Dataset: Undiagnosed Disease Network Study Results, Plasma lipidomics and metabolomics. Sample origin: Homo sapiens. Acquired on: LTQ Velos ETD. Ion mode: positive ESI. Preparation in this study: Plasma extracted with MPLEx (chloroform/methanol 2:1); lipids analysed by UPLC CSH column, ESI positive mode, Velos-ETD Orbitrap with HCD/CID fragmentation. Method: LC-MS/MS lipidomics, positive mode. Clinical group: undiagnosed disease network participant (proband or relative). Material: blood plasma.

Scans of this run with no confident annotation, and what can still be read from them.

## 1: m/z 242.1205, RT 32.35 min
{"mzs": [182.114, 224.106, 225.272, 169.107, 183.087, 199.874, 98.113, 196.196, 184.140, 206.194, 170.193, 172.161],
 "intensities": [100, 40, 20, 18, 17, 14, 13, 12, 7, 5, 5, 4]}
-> Best ion formula, uncertain: C12H20NO2S+. This scan alone may not settle the call.

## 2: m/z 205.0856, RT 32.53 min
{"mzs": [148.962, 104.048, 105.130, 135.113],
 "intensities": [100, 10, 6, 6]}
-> Best ion formula, uncertain: C12H13O3+. This scan alone may not settle the call. Much of the strong signal is not assigned to this ion.

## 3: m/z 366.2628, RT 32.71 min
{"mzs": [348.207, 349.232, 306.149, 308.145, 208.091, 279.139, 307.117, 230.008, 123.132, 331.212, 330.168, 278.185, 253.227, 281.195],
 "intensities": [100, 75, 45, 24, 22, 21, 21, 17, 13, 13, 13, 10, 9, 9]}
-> Best ion formula, uncertain: C21H36NO4+. Much of the strong signal is not assigned to this ion.

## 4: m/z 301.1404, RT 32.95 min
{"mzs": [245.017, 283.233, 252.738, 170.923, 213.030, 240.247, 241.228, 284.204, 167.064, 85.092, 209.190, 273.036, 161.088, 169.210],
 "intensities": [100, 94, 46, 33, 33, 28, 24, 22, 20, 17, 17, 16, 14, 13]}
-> Best ion formula, uncertain: C16H22NaO4+. This scan alone may not settle the call. Much of the strong signal is not assigned to this ion.

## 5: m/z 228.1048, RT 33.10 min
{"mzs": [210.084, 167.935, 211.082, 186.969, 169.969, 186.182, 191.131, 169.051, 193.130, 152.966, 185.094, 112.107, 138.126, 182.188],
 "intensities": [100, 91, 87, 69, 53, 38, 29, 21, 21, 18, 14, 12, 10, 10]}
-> Best ion formula, uncertain: C11H18NO2S+. This scan alone may not settle the call. Much of the strong signal is not assigned to this ion.

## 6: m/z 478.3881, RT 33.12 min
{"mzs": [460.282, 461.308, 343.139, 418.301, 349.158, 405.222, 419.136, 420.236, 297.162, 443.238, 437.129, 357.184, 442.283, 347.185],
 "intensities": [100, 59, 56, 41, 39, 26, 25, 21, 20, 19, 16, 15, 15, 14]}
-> Best ion formula, uncertain: C29H52NO4+. Much of the strong signal is not assigned to this ion.

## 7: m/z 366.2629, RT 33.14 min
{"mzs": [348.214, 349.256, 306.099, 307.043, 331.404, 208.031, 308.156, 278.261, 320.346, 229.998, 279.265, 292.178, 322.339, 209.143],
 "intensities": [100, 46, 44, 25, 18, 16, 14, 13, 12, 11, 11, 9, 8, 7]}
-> Best ion formula, uncertain: C21H36NO4+. Much of the strong signal is not assigned to this ion.

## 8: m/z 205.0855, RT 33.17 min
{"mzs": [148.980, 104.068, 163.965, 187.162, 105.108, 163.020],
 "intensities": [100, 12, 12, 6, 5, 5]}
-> Best ion formula, uncertain: C12H13O3+. This scan alone may not settle the call. Much of the strong signal is not assigned to this ion.

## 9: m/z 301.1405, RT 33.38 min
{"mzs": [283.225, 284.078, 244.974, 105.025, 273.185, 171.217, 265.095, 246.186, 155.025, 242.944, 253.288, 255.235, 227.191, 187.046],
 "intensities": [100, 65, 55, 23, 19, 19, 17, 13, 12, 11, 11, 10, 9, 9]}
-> Best ion formula, uncertain: C16H22NaO4+. This scan alone may not settle the call. Much of the strong signal is not assigned to this ion.

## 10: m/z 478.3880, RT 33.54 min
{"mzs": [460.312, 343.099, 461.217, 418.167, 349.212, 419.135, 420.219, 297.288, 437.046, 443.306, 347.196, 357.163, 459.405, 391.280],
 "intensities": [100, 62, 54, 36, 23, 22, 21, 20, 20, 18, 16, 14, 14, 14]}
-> Best ion formula, uncertain: C29H52NO4+. Much of the strong signal is not assigned to this ion.

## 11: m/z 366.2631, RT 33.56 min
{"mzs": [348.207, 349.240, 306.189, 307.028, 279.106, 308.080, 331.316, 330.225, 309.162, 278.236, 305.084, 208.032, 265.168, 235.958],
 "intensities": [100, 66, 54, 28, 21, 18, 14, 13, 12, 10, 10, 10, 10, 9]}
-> Best ion formula, uncertain: C21H36NO4+. This scan alone may not settle the call. Much of the strong signal is not assigned to this ion.

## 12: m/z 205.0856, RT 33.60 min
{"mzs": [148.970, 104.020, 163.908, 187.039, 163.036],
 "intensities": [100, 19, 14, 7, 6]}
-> Best ion formula, uncertain: C12H13O3+. This scan alone may not settle the call. Much of the strong signal is not assigned to this ion.

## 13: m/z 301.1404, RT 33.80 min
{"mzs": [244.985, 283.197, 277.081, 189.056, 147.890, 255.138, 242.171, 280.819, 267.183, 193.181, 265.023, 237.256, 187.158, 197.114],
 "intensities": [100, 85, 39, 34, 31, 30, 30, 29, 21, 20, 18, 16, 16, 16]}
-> Best ion formula, uncertain: C16H22NaO4+. This scan alone may not settle the call.

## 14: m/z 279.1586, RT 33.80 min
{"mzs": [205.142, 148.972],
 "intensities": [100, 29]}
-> The ion is C16H23O4+. This scan alone may not settle the call.

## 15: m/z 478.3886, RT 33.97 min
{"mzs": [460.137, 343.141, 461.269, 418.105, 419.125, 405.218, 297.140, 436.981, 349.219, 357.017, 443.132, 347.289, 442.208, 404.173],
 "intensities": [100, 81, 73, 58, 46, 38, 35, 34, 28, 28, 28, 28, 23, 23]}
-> Best ion formula, uncertain: C29H52NO4+. Much of the strong signal is not assigned to this ion.
